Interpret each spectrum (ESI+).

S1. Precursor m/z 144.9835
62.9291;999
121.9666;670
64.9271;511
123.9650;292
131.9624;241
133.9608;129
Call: Likely inorganic or metal-containing ion. Confidence 0.80. Retention 2893 s.

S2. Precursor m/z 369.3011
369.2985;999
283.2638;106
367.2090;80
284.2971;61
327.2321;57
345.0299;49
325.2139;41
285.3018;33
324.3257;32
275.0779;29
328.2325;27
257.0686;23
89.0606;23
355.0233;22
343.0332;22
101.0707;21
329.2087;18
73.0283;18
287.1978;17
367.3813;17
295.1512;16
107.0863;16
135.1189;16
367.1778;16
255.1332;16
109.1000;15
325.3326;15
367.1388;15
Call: Low-mass fragments fit 107.0863 C8H11+, 101.0707 C4H9N2O+, 89.0606 C4H9O2+, 73.0283 C3H5O2+. Possible markers: 89.0606 (polyethylene glycol unit). No formula scored well. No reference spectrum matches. Retention 2894 s.

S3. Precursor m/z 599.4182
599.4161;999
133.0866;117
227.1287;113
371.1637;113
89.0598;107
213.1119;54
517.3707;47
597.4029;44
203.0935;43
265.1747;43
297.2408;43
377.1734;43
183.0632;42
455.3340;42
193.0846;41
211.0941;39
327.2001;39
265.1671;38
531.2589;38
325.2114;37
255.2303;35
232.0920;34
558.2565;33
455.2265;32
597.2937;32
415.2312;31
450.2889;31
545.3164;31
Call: Low-mass fragments fit 133.0866 C6H13O3+, 89.0598 C4H9O2+. Possible markers: 133.0866 (polyethylene glycol unit), 89.0598 (polyethylene glycol unit). No formula scored well. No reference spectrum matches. Retention 2895 s.

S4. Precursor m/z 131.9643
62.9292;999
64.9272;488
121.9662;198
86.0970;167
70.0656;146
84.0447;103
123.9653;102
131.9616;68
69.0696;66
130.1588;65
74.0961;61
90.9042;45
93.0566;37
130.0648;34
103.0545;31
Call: Likely inorganic or metal-containing ion. Confidence 0.80. Retention 2896 s.

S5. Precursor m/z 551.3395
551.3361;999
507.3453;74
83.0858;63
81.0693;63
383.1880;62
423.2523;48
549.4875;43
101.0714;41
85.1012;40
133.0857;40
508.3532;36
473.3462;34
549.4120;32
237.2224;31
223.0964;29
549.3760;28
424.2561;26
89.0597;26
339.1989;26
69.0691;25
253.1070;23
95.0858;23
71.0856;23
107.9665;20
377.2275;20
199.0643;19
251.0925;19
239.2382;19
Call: Low-mass fragments fit 101.0714 C4H9N2O+, 95.0858 C7H11+, 89.0597 C4H9O2+, 85.1012 C6H13+, 83.0858 C6H11+, 81.0693 C6H9+, 71.0856 C5H11+, 69.0691 C5H9+. Possible markers: 89.0597 (polyethylene glycol unit). No formula scored well. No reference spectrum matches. Retention 2899 s.

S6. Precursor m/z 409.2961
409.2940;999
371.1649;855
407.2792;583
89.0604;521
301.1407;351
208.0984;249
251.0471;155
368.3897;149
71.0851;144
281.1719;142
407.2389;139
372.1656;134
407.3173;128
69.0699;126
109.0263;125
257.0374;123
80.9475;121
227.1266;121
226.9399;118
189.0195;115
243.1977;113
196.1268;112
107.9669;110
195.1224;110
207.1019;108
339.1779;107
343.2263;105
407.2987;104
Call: Low-mass fragments fit 89.0604 C4H9O2+, 71.0851 C5H11+, 69.0699 C5H9+. Possible markers: 89.0604 (polyethylene glycol unit). No formula scored well. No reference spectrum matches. Retention 2899 s.

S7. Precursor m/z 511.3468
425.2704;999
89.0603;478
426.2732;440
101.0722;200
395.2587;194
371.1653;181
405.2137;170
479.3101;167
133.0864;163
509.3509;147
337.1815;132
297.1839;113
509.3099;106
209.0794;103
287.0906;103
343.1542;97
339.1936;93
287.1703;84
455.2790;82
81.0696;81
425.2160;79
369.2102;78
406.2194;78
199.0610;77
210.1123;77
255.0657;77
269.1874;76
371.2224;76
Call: Low-mass fragments fit 89.0603 C4H9O2+, 81.0696 C6H9+. Possible markers: 89.0603 (polyethylene glycol unit). No formula scored well. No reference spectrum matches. Retention 2904 s.

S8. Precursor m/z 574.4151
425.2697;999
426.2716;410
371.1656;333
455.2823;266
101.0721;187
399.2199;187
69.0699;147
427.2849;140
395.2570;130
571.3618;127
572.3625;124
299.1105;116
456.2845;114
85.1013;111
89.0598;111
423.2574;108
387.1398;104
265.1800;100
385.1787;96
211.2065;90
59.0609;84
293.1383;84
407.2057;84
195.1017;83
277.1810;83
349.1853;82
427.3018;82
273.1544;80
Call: Low-mass fragments fit 101.0721 C4H9N2O+, 89.0598 C4H9O2+, 85.1013 C6H13+, 69.0699 C5H9+, 59.0609 C2H7N2+. No formula scored well. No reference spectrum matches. Retention 2904 s.

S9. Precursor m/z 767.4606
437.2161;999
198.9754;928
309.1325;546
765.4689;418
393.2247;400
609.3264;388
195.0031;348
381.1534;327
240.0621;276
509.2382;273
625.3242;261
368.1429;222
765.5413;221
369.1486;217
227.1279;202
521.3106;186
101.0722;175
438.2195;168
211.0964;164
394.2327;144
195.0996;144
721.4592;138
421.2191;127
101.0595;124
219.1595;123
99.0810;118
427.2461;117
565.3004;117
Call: Losses from the precursor: CH2O2 to 721.4592. Low-mass fragments fit 99.0810 C6H11O+. No formula scored well. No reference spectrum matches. Retention 2909 s.

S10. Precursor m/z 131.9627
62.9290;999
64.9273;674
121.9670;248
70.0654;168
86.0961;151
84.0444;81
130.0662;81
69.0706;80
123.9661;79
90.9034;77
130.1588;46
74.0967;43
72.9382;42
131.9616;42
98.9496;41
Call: Likely inorganic or metal-containing ion. Confidence 0.80. Retention 2910 s.

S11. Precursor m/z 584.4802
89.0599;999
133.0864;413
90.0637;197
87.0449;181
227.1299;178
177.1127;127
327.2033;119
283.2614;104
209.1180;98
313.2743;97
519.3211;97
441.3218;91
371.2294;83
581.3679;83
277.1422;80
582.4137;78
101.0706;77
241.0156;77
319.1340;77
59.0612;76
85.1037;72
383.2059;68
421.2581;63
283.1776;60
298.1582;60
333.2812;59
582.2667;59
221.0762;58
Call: Low-mass fragments fit 101.0706 C4H9N2O+, 89.0599 C4H9O2+, 87.0449 C4H7O2+, 59.0612 C2H7N2+. Possible markers: 89.0599 (polyethylene glycol unit). No formula scored well. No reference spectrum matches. Retention 2910 s.

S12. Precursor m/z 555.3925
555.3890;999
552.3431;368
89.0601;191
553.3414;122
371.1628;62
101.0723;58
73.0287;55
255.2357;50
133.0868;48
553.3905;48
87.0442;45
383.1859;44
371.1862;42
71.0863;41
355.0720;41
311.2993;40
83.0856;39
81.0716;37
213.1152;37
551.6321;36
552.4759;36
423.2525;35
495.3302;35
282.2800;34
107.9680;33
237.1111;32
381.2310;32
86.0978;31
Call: Low-mass fragments fit 133.0868 C6H13O3+, 89.0601 C4H9O2+, 87.0442 C4H7O2+, 83.0856 C6H11+, 73.0287 C3H5O2+, 71.0863 C5H11+. Possible markers: 89.0601 (polyethylene glycol unit). No formula scored well. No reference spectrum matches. Retention 2911 s.

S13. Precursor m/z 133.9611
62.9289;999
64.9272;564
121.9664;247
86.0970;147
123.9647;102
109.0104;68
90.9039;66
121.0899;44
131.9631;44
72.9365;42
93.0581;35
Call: Likely inorganic or metal-containing ion. Confidence 0.80. Retention 2911 s.

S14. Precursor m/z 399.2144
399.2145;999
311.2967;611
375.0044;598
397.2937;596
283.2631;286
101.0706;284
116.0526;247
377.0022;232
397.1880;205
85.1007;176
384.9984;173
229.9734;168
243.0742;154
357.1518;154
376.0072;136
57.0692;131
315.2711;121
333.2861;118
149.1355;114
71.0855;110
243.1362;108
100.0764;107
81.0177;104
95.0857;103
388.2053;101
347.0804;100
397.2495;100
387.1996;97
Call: Low-mass fragments fit 101.0706 C4H9N2O+, 100.0764 C5H10NO+, 95.0857 C7H11+, 85.1007 C6H13+, 71.0855 C5H11+, 57.0692 C4H9+. No formula scored well. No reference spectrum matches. Retention 2915 s.

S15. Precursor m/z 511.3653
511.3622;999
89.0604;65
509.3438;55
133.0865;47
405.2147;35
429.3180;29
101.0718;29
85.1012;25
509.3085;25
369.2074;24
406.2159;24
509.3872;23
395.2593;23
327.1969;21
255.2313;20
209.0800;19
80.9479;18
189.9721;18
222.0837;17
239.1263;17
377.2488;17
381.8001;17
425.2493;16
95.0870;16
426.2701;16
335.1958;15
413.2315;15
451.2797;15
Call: Low-mass fragments fit 133.0865 C6H13O3+, 101.0718 C4H9N2O+, 89.0604 C4H9O2+, 85.1012 C6H13+. Possible markers: 133.0865 (polyethylene glycol unit), 89.0604 (polyethylene glycol unit). No formula scored well. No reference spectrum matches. Retention 2924 s.

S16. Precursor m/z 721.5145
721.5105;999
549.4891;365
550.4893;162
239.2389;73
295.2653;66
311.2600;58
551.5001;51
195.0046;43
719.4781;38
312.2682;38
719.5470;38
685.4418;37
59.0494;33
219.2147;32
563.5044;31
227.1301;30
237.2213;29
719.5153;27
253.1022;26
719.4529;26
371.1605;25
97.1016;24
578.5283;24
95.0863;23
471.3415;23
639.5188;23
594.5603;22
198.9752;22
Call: Low-mass fragments fit 97.1016 C7H13+, 95.0863 C7H11+, 59.0494 C3H7O+. No formula scored well. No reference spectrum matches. Retention 2926 s.

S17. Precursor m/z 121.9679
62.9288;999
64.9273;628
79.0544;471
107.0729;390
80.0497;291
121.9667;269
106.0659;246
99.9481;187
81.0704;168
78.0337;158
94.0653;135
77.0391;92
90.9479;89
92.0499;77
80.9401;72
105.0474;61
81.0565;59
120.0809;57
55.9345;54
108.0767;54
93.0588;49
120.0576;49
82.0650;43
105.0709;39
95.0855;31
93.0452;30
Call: No formula scored well. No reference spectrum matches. Retention 2928 s.

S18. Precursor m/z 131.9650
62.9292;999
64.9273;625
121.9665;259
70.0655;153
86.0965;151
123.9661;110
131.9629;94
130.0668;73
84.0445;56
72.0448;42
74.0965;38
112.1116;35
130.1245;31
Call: Likely inorganic or metal-containing ion. Confidence 0.80. Retention 2929 s.

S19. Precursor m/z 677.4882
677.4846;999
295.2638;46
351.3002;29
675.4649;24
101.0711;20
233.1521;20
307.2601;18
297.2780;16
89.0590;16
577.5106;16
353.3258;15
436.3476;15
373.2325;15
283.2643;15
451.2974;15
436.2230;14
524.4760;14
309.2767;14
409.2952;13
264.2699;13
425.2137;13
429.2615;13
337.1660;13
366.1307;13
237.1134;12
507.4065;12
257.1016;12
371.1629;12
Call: Low-mass fragments fit 101.0711 C4H9N2O+, 89.0590 C4H9O2+. Possible markers: 89.0590 (polyethylene glycol unit). No formula scored well. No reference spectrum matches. Retention 2931 s.

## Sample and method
Instrument: maXis
Run type: blank
Title: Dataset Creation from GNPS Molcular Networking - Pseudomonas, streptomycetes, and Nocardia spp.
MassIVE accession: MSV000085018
